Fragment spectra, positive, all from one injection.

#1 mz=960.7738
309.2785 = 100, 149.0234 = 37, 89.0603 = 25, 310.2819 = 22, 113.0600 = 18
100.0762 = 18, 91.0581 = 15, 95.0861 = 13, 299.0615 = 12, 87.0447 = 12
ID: By mass alone: 89.0603 C4H9O2+, 87.0447 C4H7O2+. tR 3432 s.

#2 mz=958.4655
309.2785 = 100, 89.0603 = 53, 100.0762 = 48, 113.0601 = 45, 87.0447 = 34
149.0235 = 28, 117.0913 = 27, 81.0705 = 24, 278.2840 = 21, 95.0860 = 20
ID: By mass alone: 89.0603 C4H9O2+, 87.0447 C4H7O2+, 81.0705 C6H9+. tR 3432 s.

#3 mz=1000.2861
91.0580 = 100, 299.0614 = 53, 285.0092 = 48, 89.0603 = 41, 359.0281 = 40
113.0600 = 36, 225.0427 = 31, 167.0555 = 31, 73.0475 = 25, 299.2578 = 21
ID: By mass alone: 89.0603 C4H9O2+. tR 3432 s.

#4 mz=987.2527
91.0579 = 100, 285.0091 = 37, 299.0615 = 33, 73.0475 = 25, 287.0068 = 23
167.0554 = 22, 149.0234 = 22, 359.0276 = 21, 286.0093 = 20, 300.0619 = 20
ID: Not annotated. tR 3433 s.

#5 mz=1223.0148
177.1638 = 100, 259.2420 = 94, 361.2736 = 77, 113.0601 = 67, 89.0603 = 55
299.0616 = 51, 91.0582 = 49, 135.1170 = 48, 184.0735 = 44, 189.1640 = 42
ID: By mass alone: 89.0603 C4H9O2+. tR 3433 s.

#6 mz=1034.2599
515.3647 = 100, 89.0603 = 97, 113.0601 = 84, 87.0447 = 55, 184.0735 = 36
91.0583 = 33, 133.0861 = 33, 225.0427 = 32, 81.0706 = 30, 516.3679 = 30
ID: By mass alone: 89.0603 C4H9O2+, 87.0447 C4H7O2+, 81.0706 C6H9+. tR 3434 s.

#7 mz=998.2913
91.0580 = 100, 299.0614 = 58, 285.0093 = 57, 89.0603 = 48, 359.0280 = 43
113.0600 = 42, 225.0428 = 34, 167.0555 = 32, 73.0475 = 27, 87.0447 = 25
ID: By mass alone: 89.0603 C4H9O2+, 87.0447 C4H7O2+. tR 3434 s.

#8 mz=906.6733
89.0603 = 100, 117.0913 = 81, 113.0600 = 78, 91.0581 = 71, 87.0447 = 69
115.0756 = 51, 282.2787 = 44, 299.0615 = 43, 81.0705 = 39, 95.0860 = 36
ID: By mass alone: 89.0603 C4H9O2+, 87.0447 C4H7O2+, 81.0705 C6H9+. tR 3435 s.

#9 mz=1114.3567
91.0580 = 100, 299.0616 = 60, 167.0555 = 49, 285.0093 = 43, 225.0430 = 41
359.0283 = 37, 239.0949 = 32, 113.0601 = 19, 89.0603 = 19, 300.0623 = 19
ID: Likely siloxane background ion. tR 3437 s.

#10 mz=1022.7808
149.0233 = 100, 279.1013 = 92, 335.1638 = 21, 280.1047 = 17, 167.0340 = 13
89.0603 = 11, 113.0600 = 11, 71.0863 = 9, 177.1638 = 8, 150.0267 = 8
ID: By mass alone: 89.0603 C4H9O2+, 71.0863 C5H11+. tR 3439 s.

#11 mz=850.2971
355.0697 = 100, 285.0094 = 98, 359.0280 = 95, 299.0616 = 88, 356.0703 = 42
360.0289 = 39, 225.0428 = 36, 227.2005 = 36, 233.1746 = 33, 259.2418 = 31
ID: Likely siloxane background ion. tR 3440 s.

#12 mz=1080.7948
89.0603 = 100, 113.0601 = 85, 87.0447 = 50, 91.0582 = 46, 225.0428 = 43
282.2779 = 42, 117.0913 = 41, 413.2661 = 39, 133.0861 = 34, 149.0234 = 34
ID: By mass alone: 89.0603 C4H9O2+, 87.0447 C4H7O2+. tR 3441 s.

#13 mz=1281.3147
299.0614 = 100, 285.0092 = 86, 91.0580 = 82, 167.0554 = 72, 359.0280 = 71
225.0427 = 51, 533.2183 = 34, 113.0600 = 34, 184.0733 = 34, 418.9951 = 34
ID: Likely siloxane background ion. tR 3441 s.

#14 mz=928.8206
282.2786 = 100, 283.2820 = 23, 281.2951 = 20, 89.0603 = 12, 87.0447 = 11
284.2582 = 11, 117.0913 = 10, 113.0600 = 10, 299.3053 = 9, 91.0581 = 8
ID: By mass alone: 89.0603 C4H9O2+, 87.0447 C4H7O2+. tR 3442 s.

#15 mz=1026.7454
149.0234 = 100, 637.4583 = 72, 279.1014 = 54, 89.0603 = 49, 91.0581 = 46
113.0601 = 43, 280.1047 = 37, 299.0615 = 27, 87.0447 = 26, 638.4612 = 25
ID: By mass alone: 89.0603 C4H9O2+, 87.0447 C4H7O2+. tR 3444 s.

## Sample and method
Source: Theonella swinhoei
Acquired on: Q Exactive
Study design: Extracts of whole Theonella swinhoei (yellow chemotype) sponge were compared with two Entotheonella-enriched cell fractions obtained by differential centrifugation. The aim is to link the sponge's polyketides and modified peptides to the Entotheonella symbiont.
Strain: yellow chemotype
Study: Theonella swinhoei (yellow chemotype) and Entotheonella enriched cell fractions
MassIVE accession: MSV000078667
